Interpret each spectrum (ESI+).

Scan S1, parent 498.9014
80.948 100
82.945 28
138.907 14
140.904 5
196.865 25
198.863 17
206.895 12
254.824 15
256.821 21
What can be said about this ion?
Likely inorganic or metal-containing ion. Confidence 0.80. Observed at 1.0 min.

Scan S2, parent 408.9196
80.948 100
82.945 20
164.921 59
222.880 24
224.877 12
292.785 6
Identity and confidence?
Likely inorganic or metal-containing ion. Confidence 0.80. Observed at 1.0 min.

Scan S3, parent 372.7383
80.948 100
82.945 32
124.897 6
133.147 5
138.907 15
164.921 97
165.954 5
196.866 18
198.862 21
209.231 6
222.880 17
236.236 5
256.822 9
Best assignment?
Likely inorganic or metal-containing ion. Confidence 0.80. Observed at 1.0 min.

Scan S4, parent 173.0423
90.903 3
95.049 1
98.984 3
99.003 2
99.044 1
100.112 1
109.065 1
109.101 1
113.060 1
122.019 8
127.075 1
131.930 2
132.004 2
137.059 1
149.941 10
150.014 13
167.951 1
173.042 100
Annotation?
Fragments with one fitting formula: 95.049 C6H7O+. Observed at 1.0 min.

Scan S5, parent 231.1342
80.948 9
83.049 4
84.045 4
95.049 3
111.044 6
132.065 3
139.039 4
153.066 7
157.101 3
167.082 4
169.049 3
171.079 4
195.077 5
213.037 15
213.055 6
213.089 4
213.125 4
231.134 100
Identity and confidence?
Neutral losses: H2O to 213.125. Fragments with one fitting formula: 111.044 C6H7O2+, 84.045 C4H6NO+, 83.049 C5H7O+. Observed at 1.1 min.

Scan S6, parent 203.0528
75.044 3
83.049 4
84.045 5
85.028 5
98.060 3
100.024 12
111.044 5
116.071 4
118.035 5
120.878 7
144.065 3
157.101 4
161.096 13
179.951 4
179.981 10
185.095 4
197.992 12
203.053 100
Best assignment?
Ion formula probably C6H12NaO6+. A better scan would help confirm this. Observed at 1.1 min.

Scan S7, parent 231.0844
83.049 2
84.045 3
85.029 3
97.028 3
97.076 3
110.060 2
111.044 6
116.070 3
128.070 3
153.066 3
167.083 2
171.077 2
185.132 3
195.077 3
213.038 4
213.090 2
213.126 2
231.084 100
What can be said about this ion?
Fragments with one fitting formula: 128.070 C6H10NO2+, 111.044 C6H7O2+, 97.076 C5H9N2+. Observed at 1.1 min.

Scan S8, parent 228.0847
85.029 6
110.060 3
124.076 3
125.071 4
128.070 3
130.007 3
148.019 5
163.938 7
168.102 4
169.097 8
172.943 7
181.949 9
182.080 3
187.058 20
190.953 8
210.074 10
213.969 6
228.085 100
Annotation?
Ion formula probably C8H15NNaO5+. Another ion of the same compound would help confirm this. Observed at 1.1 min.

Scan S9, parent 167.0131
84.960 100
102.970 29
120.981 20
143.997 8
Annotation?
Likely inorganic or metal-containing ion. Confidence 0.80. Observed at 1.2 min.

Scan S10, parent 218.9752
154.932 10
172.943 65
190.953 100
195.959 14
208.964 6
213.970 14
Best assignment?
Likely inorganic or metal-containing ion. Confidence 0.80. Observed at 1.2 min.

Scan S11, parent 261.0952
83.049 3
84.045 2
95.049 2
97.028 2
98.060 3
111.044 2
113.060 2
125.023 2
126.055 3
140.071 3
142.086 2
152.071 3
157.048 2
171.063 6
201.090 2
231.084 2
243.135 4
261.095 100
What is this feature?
Neutral losses: CH2O to 231.084. Fragments with one fitting formula: 152.071 C8H10NO2+, 140.071 C7H10NO2+, 98.060 C5H8NO+. Observed at 1.4 min.

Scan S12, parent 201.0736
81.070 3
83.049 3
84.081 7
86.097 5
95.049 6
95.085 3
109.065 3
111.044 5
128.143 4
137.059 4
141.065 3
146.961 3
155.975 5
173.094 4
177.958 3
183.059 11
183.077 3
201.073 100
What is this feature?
Not annotated. Observed at 1.4 min.

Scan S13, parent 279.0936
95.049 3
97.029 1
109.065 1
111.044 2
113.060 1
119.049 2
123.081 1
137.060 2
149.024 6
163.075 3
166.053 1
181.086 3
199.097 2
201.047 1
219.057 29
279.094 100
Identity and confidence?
Ion formula probably C18H16OP+. Observed at 1.5 min.

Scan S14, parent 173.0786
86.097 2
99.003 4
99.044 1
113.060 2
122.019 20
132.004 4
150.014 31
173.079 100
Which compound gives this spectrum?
Fragment formulas: 113.060 C6H9O2+, 99.044 C5H7O2+. Ion formula probably C6H14NaO4+. Observed at 1.6 min.

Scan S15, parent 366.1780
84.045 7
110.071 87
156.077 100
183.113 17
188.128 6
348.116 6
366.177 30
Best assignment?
Ion formula probably C16H24N5O5+. Confidence 0.85. Observed at 1.6 min.

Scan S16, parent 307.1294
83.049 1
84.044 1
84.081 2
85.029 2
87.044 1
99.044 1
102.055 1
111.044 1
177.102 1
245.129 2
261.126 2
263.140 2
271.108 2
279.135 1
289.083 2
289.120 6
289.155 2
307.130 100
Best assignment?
Ion formula probably C15H19N2O5+. Confidence 0.84. Observed at 1.6 min.

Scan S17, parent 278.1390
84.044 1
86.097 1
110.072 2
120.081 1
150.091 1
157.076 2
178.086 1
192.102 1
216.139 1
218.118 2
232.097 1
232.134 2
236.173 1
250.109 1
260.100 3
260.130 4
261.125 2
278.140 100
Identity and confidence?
C15H20NO4+; most likely C15H19NO4 as [M+H]+. No structure assigned. Confidence 0.78. Observed at 1.7 min.

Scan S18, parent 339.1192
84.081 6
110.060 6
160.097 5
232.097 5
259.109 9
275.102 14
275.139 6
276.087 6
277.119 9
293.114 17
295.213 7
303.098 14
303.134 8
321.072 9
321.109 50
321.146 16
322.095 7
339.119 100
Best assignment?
Fragments: 321.109 C15H17N2O6+, 293.114 C14H17N2O5+, 275.102 C14H15N2O4+. C15H19N2O7+; most likely C15H18N2O7 as [M+H]+. No structure assigned. Confidence 0.84. Observed at 1.7 min.

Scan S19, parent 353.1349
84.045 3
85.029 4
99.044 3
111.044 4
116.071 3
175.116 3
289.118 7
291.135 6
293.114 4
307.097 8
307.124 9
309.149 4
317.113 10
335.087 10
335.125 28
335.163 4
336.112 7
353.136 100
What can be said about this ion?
Assigned ions: 335.125 C16H19N2O6+, 317.113 C16H17N2O5+. Ion formula probably C16H21N2O7+. Confidence 0.87. Observed at 1.7 min.

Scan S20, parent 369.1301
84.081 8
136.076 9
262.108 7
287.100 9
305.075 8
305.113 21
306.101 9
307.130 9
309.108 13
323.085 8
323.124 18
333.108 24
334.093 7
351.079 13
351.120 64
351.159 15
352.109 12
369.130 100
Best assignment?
The ion is C16H21N2O8+. A better scan would help confirm this. Confidence 0.90. Observed at 1.7 min.

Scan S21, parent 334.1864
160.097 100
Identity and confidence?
Ion formula probably C15H28NO7+. Another ion of the same compound would help confirm this. Confidence 0.78. Observed at 1.7 min.

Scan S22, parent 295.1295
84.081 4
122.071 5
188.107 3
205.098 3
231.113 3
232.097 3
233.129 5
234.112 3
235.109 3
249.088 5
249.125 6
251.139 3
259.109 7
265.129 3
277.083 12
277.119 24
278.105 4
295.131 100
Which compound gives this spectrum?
Neutral losses: H2O to 277.119, 2 H2O to 259.109, CH2O2 to 249.125, C2H6O to 249.088. Fragments with one fitting formula: 122.071 C6H8N3+, 84.081 C5H10N+. Observed at 1.7 min.

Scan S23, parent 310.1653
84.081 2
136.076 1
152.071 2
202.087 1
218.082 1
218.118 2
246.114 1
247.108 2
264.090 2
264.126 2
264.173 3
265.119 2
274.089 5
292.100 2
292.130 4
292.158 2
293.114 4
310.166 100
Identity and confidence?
Ion formula probably C16H24NO5+. A better scan would help confirm this. Observed at 1.7 min.

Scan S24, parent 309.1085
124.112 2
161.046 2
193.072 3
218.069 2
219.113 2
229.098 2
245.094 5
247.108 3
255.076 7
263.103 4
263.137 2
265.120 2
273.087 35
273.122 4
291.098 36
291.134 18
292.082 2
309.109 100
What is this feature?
C14H17N2O6+; most likely C14H16N2O6 as [M+H]+. No structure assigned. Confidence 0.87. Observed at 1.7 min.

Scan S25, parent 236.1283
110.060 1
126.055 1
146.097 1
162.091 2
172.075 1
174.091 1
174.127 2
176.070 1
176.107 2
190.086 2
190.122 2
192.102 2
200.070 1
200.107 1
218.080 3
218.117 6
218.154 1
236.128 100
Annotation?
Peaks explained: 218.117 C13H16NO2+, 192.102 C11H14NO2+, 190.122 C12H16NO+, 190.086 C11H12NO2+, 176.107 C11H14NO+, 162.091 C10H12NO+. C13H18NO3+; most likely C13H17NO3 as [M+H]+. No structure assigned. Confidence 0.70. Observed at 1.7 min.
Ranked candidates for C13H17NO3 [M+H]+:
0.16 Virosine B, O=C1C=C2CC3C(O)CC2(O1)C1CCCCN31
0.04 O=C1C=C2CC(O)C3CC2(O1)C1CCCCN31
0.03 O=C1C=C2C(O)CC3CC2(O1)C1CCCCN31
0.77 none of these

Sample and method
Source given for the study: environmental samples
Mass spectrometer: Q Exactive
This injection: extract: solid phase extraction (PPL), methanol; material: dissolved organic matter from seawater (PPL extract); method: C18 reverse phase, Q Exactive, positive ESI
Data set: Lab ETNP 2017 and 2018
Keywords: DOM, marine metabolomes
Repository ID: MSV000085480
